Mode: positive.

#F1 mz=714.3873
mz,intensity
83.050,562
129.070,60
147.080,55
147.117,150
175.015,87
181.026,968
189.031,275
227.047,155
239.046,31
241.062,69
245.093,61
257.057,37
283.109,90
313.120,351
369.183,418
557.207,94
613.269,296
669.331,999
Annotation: Mass differences fit C2H7N to 669.331. Small ions: 147.117 C11H15+, 129.070 C10H9+, 83.050 C5H7O+. Formula: undetermined. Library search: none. It comes off at 814 s.

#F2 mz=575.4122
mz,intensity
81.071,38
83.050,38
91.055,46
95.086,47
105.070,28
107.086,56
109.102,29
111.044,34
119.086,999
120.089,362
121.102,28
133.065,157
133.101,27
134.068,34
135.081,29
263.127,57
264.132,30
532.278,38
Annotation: Small ions: 119.086 C9H11+, 107.086 C8H11+. Formula: undetermined. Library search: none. It comes off at 814 s.

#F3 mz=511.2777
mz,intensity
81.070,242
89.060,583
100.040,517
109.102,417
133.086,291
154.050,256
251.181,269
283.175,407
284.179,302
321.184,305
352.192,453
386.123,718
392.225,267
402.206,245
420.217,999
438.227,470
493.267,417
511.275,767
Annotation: Mass differences fit H2O to 493.267, C3H9NO2 to 420.217. Small ions: 154.050 C7H8NO3+, 133.086 C6H13O3+, 109.102 C8H13+, 100.040 C4H6NO2+, 89.060 C4H9O2+, 81.070 C6H9+. Formula: undetermined. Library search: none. It comes off at 811 s.

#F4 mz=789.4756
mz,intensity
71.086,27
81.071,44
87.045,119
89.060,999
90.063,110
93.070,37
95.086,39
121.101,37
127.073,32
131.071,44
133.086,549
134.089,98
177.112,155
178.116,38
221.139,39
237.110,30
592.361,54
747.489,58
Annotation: C42H70NaO12+; most likely C42H70O12 as [M+Na]+. No structure assigned. Another ion of the same compound would help confirm this. (p = 0.79). It comes off at 804 s.
Peak formulas, by exact mass: 131.071 = C6H11O3+; 87.045 = C4H7O2+; 81.071 = C6H9+

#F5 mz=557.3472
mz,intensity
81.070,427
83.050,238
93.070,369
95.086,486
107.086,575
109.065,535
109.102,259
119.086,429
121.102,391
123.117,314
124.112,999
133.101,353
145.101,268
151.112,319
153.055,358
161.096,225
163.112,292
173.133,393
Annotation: C33H49O7+; most likely C33H48O7 as [M+H]+. No structure assigned. (p = 0.82). It comes off at 817 s.
Peak formulas, by exact mass: 173.133 = C13H17+; 163.112 = C11H15O+; 161.096 = C11H13O+; 153.055 = C8H9O3+; 151.112 = C10H15O+; 145.101 = C11H13+; 133.101 = C10H13+; 123.117 = C9H15+; 121.102 = C9H13+; 119.086 = C9H11+; 109.102 = C8H13+; 109.065 = C7H9O+; 107.086 = C8H11+; 95.086 = C7H11+; 93.070 = C7H9+; 83.050 = C5H7O+; 81.070 = C6H9+
Possible structures for C33H48O7 [M+H]+ (probability): Kazusamycin, CCC(C=CC1OC(=O)C=CC1C)=CC(C)CC=CC(C)=CC(CO)C(=O)C(C)C(O)C(C)CC(C)=CC(=O)O: 12%; other: 88%

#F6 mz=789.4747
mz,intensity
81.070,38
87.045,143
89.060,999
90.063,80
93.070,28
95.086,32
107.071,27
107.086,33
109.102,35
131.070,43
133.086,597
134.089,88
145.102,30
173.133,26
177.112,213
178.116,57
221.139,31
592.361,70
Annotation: Small ions: 133.086 C6H13O3+, 89.060 C4H9O2+, 87.045 C4H7O2+. Formula: undetermined. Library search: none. It comes off at 810 s.

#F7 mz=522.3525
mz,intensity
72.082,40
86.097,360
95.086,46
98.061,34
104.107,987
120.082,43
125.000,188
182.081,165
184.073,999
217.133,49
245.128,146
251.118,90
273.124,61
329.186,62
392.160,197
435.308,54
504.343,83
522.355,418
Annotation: Small ions: 104.107 C5H14NO+, 86.097 C5H12N+. Formula: undetermined. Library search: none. It comes off at 808 s.

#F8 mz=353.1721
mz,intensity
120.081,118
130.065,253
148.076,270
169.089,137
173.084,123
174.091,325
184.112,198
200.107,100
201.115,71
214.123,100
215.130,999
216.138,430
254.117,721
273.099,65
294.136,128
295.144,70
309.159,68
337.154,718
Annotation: Reads as calcium adduct ion (CaC13H31NO7+). (p = 0.60). It comes off at 810 s.

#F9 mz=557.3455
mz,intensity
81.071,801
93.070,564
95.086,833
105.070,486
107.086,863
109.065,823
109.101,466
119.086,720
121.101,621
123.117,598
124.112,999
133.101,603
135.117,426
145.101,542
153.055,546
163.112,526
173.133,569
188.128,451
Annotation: C33H49O7+; most likely C33H48O7 as [M+H]+. No structure assigned. (p = 0.82). It comes off at 805 s.
Peak formulas, by exact mass: 173.133 = C13H17+; 163.112 = C11H15O+; 153.055 = C8H9O3+; 145.101 = C11H13+; 135.117 = C10H15+; 133.101 = C10H13+; 123.117 = C9H15+; 121.101 = C9H13+; 119.086 = C9H11+; 109.101 = C8H13+; 109.065 = C7H9O+; 107.086 = C8H11+; 105.070 = C8H9+; 95.086 = C7H11+; 93.070 = C7H9+; 81.071 = C6H9+
Possible structures for C33H48O7 [M+H]+ (probability): Kazusamycin, CCC(C=CC1OC(=O)C=CC1C)=CC(C)CC=CC(C)=CC(CO)C(=O)C(C)C(O)C(C)CC(C)=CC(=O)O: 12%; other: 88%

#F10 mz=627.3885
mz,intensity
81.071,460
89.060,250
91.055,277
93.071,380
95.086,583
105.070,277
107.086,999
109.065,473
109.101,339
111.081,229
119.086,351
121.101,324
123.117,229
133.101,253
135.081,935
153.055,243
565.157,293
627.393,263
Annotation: Small ions: 153.055 C8H9O3+, 135.081 C9H11O+, 133.101 C10H13+, 123.117 C9H15+, 121.101 C9H13+, 119.086 C9H11+, 111.081 C7H11O+, 109.101 C8H13+, 109.065 C7H9O+, 107.086 C8H11+, 105.070 C8H9+, 95.086 C7H11+, 93.071 C7H9+, 91.055 C7H7+, 89.060 C4H9O2+, 81.071 C6H9+. Formula: undetermined. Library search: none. It comes off at 798 s.

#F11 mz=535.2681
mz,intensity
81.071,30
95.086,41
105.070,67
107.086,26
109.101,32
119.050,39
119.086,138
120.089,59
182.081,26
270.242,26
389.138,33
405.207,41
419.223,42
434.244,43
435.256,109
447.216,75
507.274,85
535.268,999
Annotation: Mass differences fit CO to 507.274. Small ions: 119.086 C9H11+, 109.101 C8H13+, 107.086 C8H11+, 105.070 C8H9+, 95.086 C7H11+, 81.071 C6H9+. Formula: undetermined. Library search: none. It comes off at 806 s.

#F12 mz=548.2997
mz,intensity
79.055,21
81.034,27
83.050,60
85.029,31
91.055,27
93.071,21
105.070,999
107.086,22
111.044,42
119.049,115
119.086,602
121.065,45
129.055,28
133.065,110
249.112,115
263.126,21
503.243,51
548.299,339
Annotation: Best ion formula, uncertain: C33H42NO6+. (p = 0.63). It comes off at 796 s.
Peak formulas, by exact mass: 548.299 = precursor; 503.243 = C31H35O6+ (loss of C2H7N); 249.112 = C14H17O4+; 133.065 = C9H9O+; 121.065 = C8H9O+; 119.086 = C9H11+; 119.049 = C8H7O+; 111.044 = C6H7O2+; 105.070 = C8H9+; 83.050 = C5H7O+

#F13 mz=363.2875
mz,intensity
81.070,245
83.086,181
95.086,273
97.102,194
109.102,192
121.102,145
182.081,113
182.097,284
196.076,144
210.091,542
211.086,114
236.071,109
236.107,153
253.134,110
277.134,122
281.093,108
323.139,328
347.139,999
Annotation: Small ions: 121.102 C9H13+, 109.102 C8H13+, 97.102 C7H13+, 95.086 C7H11+, 83.086 C6H11+, 81.070 C6H9+. Formula: undetermined. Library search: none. It comes off at 801 s.

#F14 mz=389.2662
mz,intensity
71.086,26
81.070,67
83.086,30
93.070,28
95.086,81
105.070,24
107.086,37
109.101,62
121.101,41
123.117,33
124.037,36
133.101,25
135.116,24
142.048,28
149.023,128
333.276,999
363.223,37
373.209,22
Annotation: C22H38NaO4+; most likely C22H38O4 as [M+Na]+. No structure assigned. Another ion of the same compound would help confirm this. (p = 0.87). It comes off at 802 s.
Peak formulas, by exact mass: 333.276 = C20H38NaO2+ (loss of C2O2); 121.101 = C9H13+; 109.101 = C8H13+; 95.086 = C7H11+; 81.070 = C6H9+

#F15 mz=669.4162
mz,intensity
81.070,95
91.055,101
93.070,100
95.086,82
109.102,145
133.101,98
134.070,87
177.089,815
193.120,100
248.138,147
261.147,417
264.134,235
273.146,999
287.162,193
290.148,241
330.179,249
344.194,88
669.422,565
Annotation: Small ions: 109.102 C8H13+, 95.086 C7H11+, 93.070 C7H9+, 91.055 C7H7+, 81.070 C6H9+. Formula: undetermined. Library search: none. It comes off at 801 s.

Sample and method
Organisms in the study include: Fungi, Bacteria, Eukaryota
Preparation in this study: Sediment extracts analysed by UHPLC coupled to Q Exactive Orbitrap mass spectrometer.
Study design: Ocean sediments from the Arctic and the Gulf of Maine were profiled by untargeted metabolomics. The runs are single environmental samples with no treatment groups.
This injection: material: ocean sediment; method: UHPLC Q Exactive Orbitrap
Dataset: Ocean Sediments
Tags: Ocean sediments, marine metabolites
